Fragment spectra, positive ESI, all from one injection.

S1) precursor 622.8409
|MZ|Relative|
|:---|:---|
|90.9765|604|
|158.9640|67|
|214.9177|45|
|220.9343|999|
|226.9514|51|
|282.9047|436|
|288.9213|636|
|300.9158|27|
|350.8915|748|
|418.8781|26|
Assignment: Reads as inorganic or metal-containing ion. Confidence 0.80. Eluted at 69 s.

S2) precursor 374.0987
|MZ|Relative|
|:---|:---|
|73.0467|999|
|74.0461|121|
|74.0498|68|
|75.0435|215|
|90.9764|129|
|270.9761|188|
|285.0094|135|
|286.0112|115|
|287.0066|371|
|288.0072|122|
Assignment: Reads as metal adduct ion. Confidence 0.53. Eluted at 75 s.

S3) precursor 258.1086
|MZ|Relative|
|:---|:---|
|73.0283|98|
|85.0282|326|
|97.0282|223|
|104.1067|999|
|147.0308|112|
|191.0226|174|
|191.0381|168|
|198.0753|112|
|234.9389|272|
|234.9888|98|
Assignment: By mass alone: 104.1067 C5H14NO+, 85.0282 C4H5O2+, 73.0283 C3H5O2+. Often a marker: 104.1067 (choline); isomers are possible. Formula candidates: C10H16N3O5+ 0.18. Eluted at 84 s.

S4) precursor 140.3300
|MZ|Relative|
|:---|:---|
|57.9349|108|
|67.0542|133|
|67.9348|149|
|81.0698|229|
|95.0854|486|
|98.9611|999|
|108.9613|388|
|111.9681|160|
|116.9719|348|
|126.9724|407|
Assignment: Unknown. Eluted at 48 s.

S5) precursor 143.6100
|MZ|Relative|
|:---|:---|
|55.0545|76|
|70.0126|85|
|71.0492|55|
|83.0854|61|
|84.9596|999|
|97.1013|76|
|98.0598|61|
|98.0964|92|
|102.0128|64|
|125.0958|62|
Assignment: Unknown. Eluted at 48 s.

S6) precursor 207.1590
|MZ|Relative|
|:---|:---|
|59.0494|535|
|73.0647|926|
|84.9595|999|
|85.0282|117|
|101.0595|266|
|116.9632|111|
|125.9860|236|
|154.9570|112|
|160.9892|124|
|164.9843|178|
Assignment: C10H23O4+; most likely C10H22O4 as [M+H]+. No structure assigned. Confidence 0.90. Eluted at 82 s.
Peak formulas, by exact mass: 59.0494: C3H7O+ | 73.0647: C4H9O+ | 85.0282: C4H5O2+ | 101.0595: C5H9O2+
Possible structures for C10H22O4 [M+H]+ (probability): COCC(C)OCC(C)OCC(C)O (17%) | 2-[2-(2-methoxypropoxy)propoxy]propan-1-ol, COC(C)COC(C)COC(C)CO (4%) | 1-[2-(2-methoxypropoxy)propoxy]propan-2-ol, COC(C)COC(C)COCC(C)O (3%) | not listed (76%)

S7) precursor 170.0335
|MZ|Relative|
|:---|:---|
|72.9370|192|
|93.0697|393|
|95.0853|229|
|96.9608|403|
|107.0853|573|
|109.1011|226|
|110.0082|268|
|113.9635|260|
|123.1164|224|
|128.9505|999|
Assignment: Unknown. Eluted at 82 s.

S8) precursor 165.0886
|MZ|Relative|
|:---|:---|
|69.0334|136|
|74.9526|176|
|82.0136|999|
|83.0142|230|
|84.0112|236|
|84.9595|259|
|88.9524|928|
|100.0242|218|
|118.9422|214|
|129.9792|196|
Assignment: Tentative composition C8H14NaO2+. This ion alone may not settle the call. Some main peaks are unassigned, so the spectrum may be mixed. Eluted at 70 s.

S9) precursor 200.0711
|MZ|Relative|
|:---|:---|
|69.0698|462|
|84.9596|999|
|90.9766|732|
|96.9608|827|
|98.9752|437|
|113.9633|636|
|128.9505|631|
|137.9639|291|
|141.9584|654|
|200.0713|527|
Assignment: No confident match or formula. Eluted at 68 s.

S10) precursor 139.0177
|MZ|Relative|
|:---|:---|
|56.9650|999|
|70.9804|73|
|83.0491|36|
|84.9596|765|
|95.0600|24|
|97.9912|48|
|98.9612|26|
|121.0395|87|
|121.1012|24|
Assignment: Reads as inorganic or metal-containing ion. Confidence 0.80. Eluted at 73 s.

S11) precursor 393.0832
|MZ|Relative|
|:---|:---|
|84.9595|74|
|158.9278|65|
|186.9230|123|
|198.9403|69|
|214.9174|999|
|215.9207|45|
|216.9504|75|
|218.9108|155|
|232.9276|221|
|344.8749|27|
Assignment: Reads as inorganic or metal-containing ion. Confidence 0.80. Eluted at 64 s.

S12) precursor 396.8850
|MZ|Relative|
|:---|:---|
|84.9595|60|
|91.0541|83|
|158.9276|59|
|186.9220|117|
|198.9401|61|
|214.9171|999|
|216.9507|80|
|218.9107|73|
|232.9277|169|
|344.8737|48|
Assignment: Reads as inorganic or metal-containing ion. Confidence 0.80. Eluted at 64 s.

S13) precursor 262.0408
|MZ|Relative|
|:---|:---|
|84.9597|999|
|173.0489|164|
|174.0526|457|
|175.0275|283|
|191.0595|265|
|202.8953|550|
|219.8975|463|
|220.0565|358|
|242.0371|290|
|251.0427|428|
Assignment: Unknown. Eluted at 52 s.

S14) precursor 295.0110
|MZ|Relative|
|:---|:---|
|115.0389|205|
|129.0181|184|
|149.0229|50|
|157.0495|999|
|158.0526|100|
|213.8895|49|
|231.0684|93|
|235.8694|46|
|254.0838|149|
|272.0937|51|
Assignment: By mass alone: 115.0389 C5H7O3+. Formula candidates: C9H11O9S+ 0.25. Eluted at 30 s.

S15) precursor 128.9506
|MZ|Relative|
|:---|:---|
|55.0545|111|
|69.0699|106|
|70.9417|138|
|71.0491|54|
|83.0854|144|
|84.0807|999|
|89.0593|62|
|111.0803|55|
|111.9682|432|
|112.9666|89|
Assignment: Unknown. Eluted at 45 s.

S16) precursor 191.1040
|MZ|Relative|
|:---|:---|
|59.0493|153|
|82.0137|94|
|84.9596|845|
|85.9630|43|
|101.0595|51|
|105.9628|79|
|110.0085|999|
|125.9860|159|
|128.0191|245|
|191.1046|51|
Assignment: Tentative composition C10H16NaO2+. This ion alone may not settle the call. Some main peaks are unassigned, so the spectrum may be mixed. Eluted at 71 s.

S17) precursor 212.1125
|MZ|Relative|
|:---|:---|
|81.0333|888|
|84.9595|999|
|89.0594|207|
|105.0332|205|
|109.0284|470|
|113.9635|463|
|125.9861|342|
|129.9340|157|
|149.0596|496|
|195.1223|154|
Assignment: Composition C7H18NO6+; not identified further. Some main peaks are unassigned, so the spectrum may be mixed. Eluted at 33 s.

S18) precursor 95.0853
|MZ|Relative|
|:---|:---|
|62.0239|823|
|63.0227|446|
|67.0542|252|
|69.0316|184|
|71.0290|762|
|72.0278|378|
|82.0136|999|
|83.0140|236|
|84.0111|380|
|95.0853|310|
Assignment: Tentative composition C7H11+. The call may need more than this one scan. Some main peaks are unassigned, so the spectrum may be mixed. Eluted at 77 s.

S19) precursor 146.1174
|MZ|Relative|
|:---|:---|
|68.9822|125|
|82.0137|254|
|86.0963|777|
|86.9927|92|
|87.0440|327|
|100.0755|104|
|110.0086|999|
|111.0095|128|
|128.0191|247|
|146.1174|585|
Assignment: Composition C7H16NO2+; not identified further. Eluted at 70 s.

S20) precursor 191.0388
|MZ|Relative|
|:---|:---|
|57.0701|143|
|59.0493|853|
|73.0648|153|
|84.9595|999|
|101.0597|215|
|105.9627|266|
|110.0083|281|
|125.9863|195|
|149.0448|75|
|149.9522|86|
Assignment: By mass alone: 101.0597 C5H9O2+, 73.0648 C4H9O+, 59.0493 C3H7O+, 57.0701 C4H9+. Eluted at 77 s.

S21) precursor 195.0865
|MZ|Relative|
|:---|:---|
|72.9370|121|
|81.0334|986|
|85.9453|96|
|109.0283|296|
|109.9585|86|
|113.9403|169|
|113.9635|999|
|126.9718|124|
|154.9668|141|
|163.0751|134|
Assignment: Composition C7H15O6+; not identified further. Some main peaks are unassigned, so the spectrum may be mixed. Eluted at 49 s.

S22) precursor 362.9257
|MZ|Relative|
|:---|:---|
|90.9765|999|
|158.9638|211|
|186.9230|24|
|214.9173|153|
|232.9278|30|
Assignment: Probably not a sample metabolite as such: salt cluster ion, C5H5O10Na6+. Confidence 0.94. Eluted at 69 s.

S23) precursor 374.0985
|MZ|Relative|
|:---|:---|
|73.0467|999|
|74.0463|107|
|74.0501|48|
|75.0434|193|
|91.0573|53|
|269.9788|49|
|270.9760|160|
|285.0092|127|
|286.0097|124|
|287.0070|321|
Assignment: Reads as metal adduct ion. Confidence 0.53. Eluted at 37 s.

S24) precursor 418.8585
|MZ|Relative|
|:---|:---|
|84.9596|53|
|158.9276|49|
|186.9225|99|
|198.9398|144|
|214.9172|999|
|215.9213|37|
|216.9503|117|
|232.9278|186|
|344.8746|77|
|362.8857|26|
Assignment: Reads as inorganic or metal-containing ion. Confidence 0.65. Eluted at 60 s.

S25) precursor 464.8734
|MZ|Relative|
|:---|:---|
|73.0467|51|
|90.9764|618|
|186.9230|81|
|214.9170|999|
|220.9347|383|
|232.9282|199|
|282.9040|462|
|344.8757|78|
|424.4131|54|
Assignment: Reads as inorganic or metal-containing ion. Confidence 0.80. Eluted at 67 s.

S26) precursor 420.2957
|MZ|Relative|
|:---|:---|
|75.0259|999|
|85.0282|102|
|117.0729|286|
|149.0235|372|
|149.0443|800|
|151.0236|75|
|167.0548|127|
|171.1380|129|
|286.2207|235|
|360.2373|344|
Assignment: By mass alone: 171.1380 C10H19O2+, 85.0282 C4H5O2+. Eluted at 85 s.

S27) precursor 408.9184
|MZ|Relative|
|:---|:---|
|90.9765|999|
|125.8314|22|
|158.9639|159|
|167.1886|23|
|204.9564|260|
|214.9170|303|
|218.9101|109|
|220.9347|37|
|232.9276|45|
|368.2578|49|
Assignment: Reads as inorganic or metal-containing ion. Confidence 0.80. Eluted at 68 s.

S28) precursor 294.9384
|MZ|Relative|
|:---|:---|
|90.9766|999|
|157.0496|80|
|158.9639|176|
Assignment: Reads as inorganic or metal-containing ion. Confidence 0.65. Eluted at 75 s.

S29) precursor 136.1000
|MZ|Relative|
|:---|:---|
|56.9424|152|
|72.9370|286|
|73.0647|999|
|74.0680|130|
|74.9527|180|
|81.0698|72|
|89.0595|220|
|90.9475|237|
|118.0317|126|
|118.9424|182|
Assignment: By mass alone: 81.0698 C6H9+. Eluted at 48 s.

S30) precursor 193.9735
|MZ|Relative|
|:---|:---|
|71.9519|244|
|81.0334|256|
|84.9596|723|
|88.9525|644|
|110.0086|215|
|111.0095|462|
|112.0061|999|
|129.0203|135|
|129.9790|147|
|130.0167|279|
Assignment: Probably not a sample metabolite as such: calcium adduct ion, CaC4H5NO4Na+. Confidence 0.58. Eluted at 64 s.

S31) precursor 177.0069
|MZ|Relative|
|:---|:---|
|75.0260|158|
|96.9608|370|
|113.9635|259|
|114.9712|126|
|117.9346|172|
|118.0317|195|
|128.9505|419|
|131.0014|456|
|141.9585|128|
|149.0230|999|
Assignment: Precursor loses CH2O2 to 131.0014. Eluted at 77 s.

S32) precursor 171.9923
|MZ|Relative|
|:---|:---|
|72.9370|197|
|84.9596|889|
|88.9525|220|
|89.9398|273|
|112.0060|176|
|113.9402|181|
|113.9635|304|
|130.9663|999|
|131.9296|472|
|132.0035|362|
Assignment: Reads as inorganic or metal-containing ion. Confidence 0.80. Eluted at 50 s.

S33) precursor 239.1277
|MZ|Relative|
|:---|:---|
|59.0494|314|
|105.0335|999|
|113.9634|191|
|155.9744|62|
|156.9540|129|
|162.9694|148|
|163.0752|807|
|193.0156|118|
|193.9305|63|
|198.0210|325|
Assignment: Tentative composition C13H19O4+. The call may need more than this one scan. Confidence 0.63. Eluted at 27 s.
Peak formulas, by exact mass: 59.0494: C3H7O+ | 105.0335: C7H5O+ | 163.0752: C10H11O2+ (loss of C3H8O2)
Possible structures for C13H18O4 [M+H]+ (probability): 2-[2-(2-methoxyethoxy)ethoxy]-1-phenylethanone, COCCOCCOCC(=O)c1ccccc1 (7%) | 1-(2-hydroxypropoxy)propan-2-yl benzoate, CC(O)COCC(C)OC(=O)c1ccccc1 (5%) | not listed (88%)

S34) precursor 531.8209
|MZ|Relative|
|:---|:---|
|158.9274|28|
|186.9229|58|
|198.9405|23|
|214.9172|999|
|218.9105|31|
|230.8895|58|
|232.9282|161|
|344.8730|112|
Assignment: Reads as inorganic or metal-containing ion. Confidence 0.80. Eluted at 55 s.

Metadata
Organisms in the study include: Bacteria, Fungi
MS platform: Q Exactive Plus
Sample: extract: 50% methanol soak; material: wood shavings extract; method: reverse phase LC-MS/MS, Q Exactive Plus
Dataset: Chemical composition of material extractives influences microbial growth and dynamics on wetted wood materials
Keywords: metabolomics, built environment, wood
